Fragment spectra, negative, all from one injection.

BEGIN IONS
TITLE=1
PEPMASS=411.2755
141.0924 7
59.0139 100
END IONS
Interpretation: C23H39O6-; most likely C23H40O6 as [M-H]-. No structure assigned. CE 27.5.
Peak formulas, by exact mass: 59.0139 = C2H3O2-; 141.0924 = C8H13O2-

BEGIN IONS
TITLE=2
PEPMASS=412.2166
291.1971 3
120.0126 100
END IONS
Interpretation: Best ion formula, uncertain: C21H34NO5S-. CE 27.5.
Peak formulas, by exact mass: 120.0126 = C3H6NO2S-

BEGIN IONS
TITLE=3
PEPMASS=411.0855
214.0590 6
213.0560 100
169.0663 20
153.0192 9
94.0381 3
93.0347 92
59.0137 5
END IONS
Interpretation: C19H20ClO8-; most likely C19H20O8 as [M+Cl]-. No structure assigned. CE 27.5.
Candidates for C19H20O8 [M+Cl]-, with the chance of each: O=C(O)c1ccc(-c2cccc(OC3OC(CO)C(O)C(O)C3O)c2)cc1, p=9%; O=C(O)c1ccc(-c2ccccc2OC2OC(CO)C(O)C(O)C2O)cc1, p=6%; O=C(c1ccc(O)cc1)c1ccccc1OC1OC(CO)C(O)C(O)C1O (in silico), p=4%; not listed, p=81%
Peak formulas, by exact mass: 59.0137 = C2H3O2-; 93.0347 = C6H5O-; 153.0192 = C7H5O4-; 169.0663 = C12H9O-; 213.0560 = C13H9O3-

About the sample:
Species named by the depositors: Punica granatum
Mass spectrometer: Q Exactive
Study: Reference metabolome of Punica granatum, several tissues, redundant spectra removed
